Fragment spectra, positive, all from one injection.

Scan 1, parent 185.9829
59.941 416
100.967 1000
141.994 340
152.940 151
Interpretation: Reads as inorganic or metal-containing ion. A better scan would help confirm this. RT 3.5 min. Collision energy 50.

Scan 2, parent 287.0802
65.998 173
97.005 426 CH6O3P+
177.067 904 C7H14O3P+
180.081 1000
Interpretation: Tentative composition C9H21O6P2+. A better scan would help confirm this. RT 3.5 min. Collision energy 50.

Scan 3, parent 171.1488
46.065 1000 C2H8N+
72.044 806 C3H6NO+ (C6H13N lost)
89.071 688 C3H9N2O+ (C6H10 lost)
128.049 219
171.149 656 precursor
Interpretation: Ion C9H19N2O+, likely [M+H]+ of C9H18N2O; structure open. Likely class: Organic carbonic acids and derivatives. RT 3.5 min. Collision energy 50.
Ranked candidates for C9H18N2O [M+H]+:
- 1-Cyclohexyl-3-ethylurea, CCNC(=O)NC1CCCCC1: 0.05
- 3-Cyclohexyl-1,1-dimethylurea, CN(C)C(=O)NC1CCCCC1: 0.05
- none of these: 0.90

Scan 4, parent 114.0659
44.049 870 C2H6N+ (C2H2N2O lost)
44.069 159
114.066 1000 precursor
Interpretation: Tentative composition C4H8N3O+. RT 3.5 min. Collision energy 50.
Ranked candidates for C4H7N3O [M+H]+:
- Creatinine, CN1CC(=O)NC1=N: 0.15
- none of these: 0.85

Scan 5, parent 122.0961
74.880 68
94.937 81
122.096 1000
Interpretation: Tentative composition C8H12N+. A better scan would help confirm this. RT 3.5 min. Collision energy 50.

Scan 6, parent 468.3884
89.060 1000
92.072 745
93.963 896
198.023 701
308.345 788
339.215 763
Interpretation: Tentative composition C24H54NO7+. A better scan would help confirm this. Some main peaks are unassigned, so the spectrum may be mixed. RT 3.5 min. Collision energy 50.

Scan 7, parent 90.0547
44.049 1000 C2H6N+ (CH2O2 lost)
60.986 113
72.081 345
90.055 130 precursor
Interpretation: Tentative composition C3H8NO2+. RT 3.6 min. Collision energy 50.

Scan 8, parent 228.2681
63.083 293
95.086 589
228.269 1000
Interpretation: The ion is C15H34N+. A better scan would help confirm this. The spectrum may be mixed. RT 3.5 min. Collision energy 50.

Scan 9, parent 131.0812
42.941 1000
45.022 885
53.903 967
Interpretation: Tentative composition C5H11N2O2+. A better scan would help confirm this. The spectrum may be mixed. RT 3.5 min. Collision energy 50.

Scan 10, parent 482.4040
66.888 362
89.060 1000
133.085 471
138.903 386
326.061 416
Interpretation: The ion is C25H56NO7+. A better scan would help confirm this. RT 3.6 min. Collision energy 50.

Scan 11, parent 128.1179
70.065 1000 C4H8N+ (C2H6N2 lost)
83.086 507
111.092 857 C6H11N2+ (NH3 lost)
Interpretation: Ion C6H14N3+, likely [M+H]+ of C6H13N3; structure open. RT 3.5 min. Collision energy 50.

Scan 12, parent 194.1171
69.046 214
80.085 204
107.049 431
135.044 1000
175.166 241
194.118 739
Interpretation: Neutral losses: C3H9N to 135.044. RT 3.5 min. Collision energy 50.

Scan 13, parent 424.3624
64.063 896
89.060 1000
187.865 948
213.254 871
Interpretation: Tentative composition C22H50NO6+. A better scan would help confirm this. Some main peaks are unassigned, so the spectrum may be mixed. RT 3.6 min. Collision energy 50.

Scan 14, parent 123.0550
76.094 107
80.049 163 C5H6N+ (HNCO lost)
123.055 1000 precursor
Interpretation: Ion C6H7N2O+, likely [M+H]+ of C6H6N2O; structure open. A better scan would help confirm this. RT 3.5 min. Collision energy 50.
Ranked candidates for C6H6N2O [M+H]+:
- Nicotinamide, NC(=O)c1cccnc1: 0.44
- Isonicotinamide, NC(=O)c1ccncc1: 0.12
- CC1=NNC(=O)C12C=C2 (in silico): 0.03
- none of these: 0.41

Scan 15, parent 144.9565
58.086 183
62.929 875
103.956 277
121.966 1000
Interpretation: Reads as inorganic or metal-containing ion. The spectrum may be mixed. RT 3.5 min. Collision energy 50.

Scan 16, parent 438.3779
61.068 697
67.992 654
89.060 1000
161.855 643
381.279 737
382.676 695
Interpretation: Tentative composition C23H52NO6+. A better scan would help confirm this. Some main peaks are unassigned, so the spectrum may be mixed. RT 3.5 min. Collision energy 50.

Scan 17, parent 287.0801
97.005 370 CH6O3P+
99.081 200 C6H11O+
135.020 230 C4H8O3P+
177.068 526 C7H14O3P+
180.080 1000
261.149 225
Interpretation: Tentative composition C9H21O6P2+. A better scan would help confirm this. RT 3.5 min. Collision energy 50.

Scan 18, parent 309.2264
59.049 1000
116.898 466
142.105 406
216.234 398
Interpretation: The ion is C15H33O6+. A better scan would help confirm this. Some main peaks are unassigned, so the spectrum may be mixed. RT 3.5 min. Collision energy 50.

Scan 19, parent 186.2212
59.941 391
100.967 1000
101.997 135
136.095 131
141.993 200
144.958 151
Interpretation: Tentative composition C12H28N+. A better scan would help confirm this. Some main peaks are unassigned, so the spectrum may be mixed. The spectrum may be mixed. RT 3.6 min. Collision energy 50.

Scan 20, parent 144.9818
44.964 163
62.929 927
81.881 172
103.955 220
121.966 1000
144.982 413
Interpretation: Reads as inorganic or metal-containing ion. RT 3.6 min. Collision energy 50.

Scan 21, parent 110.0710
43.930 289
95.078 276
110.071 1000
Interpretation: The ion is C5H8N3+. A better scan would help confirm this. RT 3.5 min. Collision energy 50.

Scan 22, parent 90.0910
44.049 1000 C2H6N+ (C2H6O lost)
52.021 120
72.081 395 C4H10N+ (H2O lost)
90.092 462 precursor
Interpretation: Ion C4H12NO+, likely [M+H]+ of C4H11NO; structure open. The spectrum may be mixed. RT 3.5 min. Collision energy 50.
Ranked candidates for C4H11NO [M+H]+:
- Dimethylethanolamine, CN(C)CCO: 0.30
- 2-(ethylamino)ethanol, CCNCCO: 0.04
- none of these: 0.66

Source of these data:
Acquired on: Thermo Orbitrap Exploris 240
Run type: blank
Title: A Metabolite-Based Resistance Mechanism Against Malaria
